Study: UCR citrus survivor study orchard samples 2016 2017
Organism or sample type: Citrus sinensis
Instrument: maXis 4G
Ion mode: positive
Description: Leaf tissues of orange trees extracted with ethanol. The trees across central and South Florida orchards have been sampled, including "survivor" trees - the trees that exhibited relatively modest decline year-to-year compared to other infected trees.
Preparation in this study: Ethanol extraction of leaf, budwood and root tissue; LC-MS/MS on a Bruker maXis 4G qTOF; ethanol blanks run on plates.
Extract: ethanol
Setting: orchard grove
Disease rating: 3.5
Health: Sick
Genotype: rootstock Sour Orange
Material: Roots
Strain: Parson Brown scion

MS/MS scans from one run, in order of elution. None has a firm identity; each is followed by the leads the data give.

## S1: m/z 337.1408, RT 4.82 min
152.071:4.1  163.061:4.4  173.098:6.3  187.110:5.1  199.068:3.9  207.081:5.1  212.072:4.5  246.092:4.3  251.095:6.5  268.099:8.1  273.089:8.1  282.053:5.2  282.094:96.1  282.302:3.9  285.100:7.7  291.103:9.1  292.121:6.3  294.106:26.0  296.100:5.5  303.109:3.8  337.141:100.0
Ion formula C19H22NaO4+; adduct and structure open. This ion alone may not settle the call.

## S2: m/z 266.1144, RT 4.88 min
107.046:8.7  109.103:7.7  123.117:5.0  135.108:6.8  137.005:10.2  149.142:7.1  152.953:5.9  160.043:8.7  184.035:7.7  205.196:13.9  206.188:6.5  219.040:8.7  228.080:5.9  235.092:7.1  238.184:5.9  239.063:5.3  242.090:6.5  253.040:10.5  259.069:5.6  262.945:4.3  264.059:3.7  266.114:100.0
Ion formula C15H17NNaO2+; adduct and structure open. This ion alone may not settle the call.

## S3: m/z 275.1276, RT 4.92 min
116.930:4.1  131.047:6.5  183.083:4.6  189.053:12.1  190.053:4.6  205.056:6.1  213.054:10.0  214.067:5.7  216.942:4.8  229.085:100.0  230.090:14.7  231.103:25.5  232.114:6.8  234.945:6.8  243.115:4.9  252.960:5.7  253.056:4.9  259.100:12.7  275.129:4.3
Ion C16H19O4+, likely [M+H]+ of C16H18O4; structure open.
Peaks:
213.054 = C13H9O3+ (C3H10O lost)
229.085 = C14H13O3+ (C2H6O lost)
231.103 = C14H15O3+ (C2H4O lost)
275.129 = C16H19O4+ (precursor)

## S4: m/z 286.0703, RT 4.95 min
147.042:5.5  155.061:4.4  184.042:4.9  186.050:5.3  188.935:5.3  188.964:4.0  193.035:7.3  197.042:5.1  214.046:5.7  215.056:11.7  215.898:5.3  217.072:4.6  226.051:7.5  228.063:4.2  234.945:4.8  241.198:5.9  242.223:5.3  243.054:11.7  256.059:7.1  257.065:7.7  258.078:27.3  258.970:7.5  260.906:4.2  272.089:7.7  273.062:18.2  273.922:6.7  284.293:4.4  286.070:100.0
Tentative composition C15H12NO5+.

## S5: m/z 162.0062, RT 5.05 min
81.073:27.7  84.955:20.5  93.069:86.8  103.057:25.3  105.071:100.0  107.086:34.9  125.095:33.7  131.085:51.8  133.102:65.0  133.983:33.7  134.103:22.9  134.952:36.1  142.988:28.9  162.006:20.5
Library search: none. Formula: undetermined.

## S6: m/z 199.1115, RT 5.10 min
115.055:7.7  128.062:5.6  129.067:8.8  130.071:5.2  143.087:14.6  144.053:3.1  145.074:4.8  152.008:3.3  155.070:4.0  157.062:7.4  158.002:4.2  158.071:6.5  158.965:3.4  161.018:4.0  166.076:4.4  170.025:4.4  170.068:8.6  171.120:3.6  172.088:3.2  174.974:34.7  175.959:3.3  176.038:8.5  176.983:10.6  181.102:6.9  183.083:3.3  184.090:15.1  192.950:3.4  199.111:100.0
Tentative composition C14H15O+.

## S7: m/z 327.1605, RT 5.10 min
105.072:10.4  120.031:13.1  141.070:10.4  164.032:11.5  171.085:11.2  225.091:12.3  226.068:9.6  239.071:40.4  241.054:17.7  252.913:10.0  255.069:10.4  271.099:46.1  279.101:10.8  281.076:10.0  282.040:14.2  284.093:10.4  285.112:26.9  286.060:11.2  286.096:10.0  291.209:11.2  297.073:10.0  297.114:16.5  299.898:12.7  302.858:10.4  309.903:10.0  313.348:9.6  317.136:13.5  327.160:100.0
Ion formula C20H23O4+; adduct and structure open. This scan alone may not settle the call.

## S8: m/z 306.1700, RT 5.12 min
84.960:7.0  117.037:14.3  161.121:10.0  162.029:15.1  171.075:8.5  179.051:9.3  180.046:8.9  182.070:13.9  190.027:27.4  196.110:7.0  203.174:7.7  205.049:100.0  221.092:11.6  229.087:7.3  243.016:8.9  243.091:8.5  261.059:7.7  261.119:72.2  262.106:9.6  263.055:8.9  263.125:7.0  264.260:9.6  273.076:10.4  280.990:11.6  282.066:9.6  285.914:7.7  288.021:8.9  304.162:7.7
Tentative composition C17H24NO4+. Some main peaks are unassigned, so the spectrum may be mixed.

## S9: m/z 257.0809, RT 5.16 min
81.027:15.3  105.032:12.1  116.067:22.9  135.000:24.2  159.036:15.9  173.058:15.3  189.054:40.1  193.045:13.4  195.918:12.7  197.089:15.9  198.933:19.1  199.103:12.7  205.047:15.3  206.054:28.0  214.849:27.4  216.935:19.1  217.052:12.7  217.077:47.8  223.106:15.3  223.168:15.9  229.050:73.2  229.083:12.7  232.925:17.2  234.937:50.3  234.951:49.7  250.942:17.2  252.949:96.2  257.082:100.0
Tentative composition C15H13O4+. This scan alone may not settle the call. Some main peaks are unassigned, so the spectrum may be mixed.

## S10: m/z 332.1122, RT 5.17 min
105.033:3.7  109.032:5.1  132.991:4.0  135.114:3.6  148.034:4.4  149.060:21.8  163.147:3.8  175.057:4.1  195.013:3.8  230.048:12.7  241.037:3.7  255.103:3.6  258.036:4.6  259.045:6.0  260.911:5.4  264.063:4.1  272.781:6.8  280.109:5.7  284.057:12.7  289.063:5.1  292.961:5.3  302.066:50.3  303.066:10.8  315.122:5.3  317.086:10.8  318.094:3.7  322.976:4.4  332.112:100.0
Tentative composition C17H18NO6+.
Peaks:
105.033 = C7H5O+
149.060 = C9H9O2+ (C8H9NO4 lost)
255.103 = C16H15O3+ (CH3NO3 lost)
264.063 = C16H10NO3+ (CH8O3 lost)
284.057 = C15H10NO5+ (C2H8O lost)
302.066 = C15H12NO6+ (C2H6 lost)
318.094 = C16H16NO6+ (CH2 lost)
332.112 = C17H18NO6+ (precursor)
Chance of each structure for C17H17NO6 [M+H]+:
Citibrasine, COc1c(OC)c(OC)c2c(c1O)c(=O)c1cccc(O)c1n2C (29%)
Atalafoline, COc1ccc2c(=O)c3c(O)c(OC)c(O)cc3n(C)c2c1OC (5%)
something else (66%)

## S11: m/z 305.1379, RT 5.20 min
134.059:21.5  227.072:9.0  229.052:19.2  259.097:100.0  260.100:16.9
Ion C17H21O5+, likely [M+H]+ of C17H20O5; structure open.
Peaks:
259.097 = C15H15O4+ (C2H6O lost)

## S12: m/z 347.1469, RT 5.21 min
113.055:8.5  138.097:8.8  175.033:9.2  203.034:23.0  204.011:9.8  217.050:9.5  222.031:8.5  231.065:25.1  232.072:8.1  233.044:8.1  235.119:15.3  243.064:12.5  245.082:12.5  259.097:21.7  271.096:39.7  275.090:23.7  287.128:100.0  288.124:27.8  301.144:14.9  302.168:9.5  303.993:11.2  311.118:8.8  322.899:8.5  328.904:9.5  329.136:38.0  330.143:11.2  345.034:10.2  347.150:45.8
Tentative composition C19H23O6+. This scan alone may not settle the call.
Peaks:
203.034 = C11H7O4+ (C8H16O2 lost)
217.050 = C12H9O4+ (C7H14O2 lost)
231.065 = C13H11O4+ (C6H12O2 lost)
233.044 = C12H9O5+ (C7H14O lost)
243.064 = C14H11O4+ (C5H12O2 lost)
245.082 = C14H13O4+ (C5H10O2 lost)
259.097 = C15H15O4+ (C4H8O2 lost)
271.096 = C16H15O4+ (C3H8O2 lost)
275.090 = C15H15O5+ (C4H8O lost)
287.128 = C17H19O4+ (C2H4O2 lost)
301.144 = C18H21O4+ (CH2O2 lost)
329.136 = C19H21O5+ (H2O lost)
347.150 = C19H23O6+ (precursor)

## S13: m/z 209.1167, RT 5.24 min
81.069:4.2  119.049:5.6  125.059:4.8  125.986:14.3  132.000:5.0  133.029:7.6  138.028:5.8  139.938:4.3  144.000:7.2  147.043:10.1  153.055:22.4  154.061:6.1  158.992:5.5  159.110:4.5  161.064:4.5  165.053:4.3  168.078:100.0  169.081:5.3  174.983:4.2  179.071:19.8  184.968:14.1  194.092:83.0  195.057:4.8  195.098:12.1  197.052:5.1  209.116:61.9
Ion formula C12H17O3+; adduct and structure open. Class: Phenol ethers.
Peaks:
81.069 = C6H9+ (C6H8O3 lost)
119.049 = C8H7O+ (C4H10O2 lost)
125.059 = C7H9O2+ (C5H8O lost)
147.043 = C9H7O2+ (C3H10O lost)
153.055 = C8H9O3+ (C4H8 lost)
179.071 = C10H11O3+ (C2H6 lost)
209.116 = C12H17O3+ (precursor)

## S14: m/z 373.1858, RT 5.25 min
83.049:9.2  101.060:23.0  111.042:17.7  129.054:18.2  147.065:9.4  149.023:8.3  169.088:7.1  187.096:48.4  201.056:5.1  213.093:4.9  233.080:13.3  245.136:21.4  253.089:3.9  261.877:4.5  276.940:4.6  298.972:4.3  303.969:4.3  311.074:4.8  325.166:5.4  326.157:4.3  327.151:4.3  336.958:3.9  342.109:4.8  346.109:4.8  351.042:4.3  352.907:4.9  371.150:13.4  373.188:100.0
Ion formula C18H29O8+; adduct and structure open. This scan alone may not settle the call.
Peaks:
83.049 = C5H7O+
101.060 = C5H9O2+
129.054 = C6H9O3+
147.065 = C6H11O4+
149.023 = C8H5O3+
187.096 = C9H15O4+ (C9H14O4 lost)
201.056 = C12H9O3+ (C6H20O5 lost)
245.136 = C12H21O5+ (C6H8O3 lost)
325.166 = C17H25O6+ (CH4O2 lost)
373.188 = C18H29O8+ (precursor)

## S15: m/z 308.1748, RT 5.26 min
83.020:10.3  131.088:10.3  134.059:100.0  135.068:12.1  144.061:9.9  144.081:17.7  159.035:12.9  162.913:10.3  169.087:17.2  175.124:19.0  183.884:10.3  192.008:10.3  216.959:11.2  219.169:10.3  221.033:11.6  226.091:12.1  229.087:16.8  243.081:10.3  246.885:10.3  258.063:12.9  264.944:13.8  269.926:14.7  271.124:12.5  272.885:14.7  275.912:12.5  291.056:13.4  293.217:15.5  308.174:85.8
Tentative composition C19H22N3O+.

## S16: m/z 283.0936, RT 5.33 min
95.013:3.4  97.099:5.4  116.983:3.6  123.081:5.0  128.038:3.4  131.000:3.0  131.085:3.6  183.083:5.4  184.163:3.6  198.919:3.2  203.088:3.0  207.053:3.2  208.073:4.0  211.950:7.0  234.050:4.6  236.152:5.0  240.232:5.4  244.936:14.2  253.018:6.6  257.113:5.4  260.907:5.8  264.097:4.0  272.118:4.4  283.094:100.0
Tentative composition C15H16NaO4+. This ion alone may not settle the call.

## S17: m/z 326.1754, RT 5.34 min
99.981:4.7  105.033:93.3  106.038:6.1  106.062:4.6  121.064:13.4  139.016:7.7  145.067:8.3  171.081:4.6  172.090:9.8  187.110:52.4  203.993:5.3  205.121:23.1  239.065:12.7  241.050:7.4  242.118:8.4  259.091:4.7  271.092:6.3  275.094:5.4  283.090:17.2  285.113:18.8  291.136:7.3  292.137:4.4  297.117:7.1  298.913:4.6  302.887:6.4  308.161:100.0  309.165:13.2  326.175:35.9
Ion formula C20H24NO3+; adduct and structure open. This scan alone may not settle the call.
Peaks:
105.033 = C7H5O+
121.064 = C8H9O+
171.081 = C12H11O+ (C8H13NO2 lost)
187.110 = C13H15O+ (C7H9NO2 lost)
205.121 = C13H17O2+ (C7H7NO lost)
242.118 = C15H16NO2+ (C5H8O lost)
291.136 = C20H19O2+ (H2O + NH3 lost)
326.175 = C20H24NO3+ (precursor)

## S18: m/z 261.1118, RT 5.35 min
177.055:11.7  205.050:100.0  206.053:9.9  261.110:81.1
Ion C15H17O4+, likely [M+H]+ of C15H16O4; structure open. This scan alone may not settle the call.
Peaks:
177.055 = C10H9O3+ (C5H8O lost)
205.050 = C11H9O4+ (C4H8 lost)
261.110 = C15H17O4+ (precursor)

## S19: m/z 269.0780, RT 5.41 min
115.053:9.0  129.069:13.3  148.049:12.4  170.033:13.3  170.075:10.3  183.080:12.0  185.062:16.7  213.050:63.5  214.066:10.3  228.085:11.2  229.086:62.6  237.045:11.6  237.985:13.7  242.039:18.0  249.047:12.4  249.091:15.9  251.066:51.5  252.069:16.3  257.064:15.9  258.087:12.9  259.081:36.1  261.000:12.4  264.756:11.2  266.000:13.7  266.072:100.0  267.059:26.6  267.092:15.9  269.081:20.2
Tentative composition C14H14NaO4+. This scan alone may not settle the call. Some main peaks are unassigned, so the spectrum may be mixed.
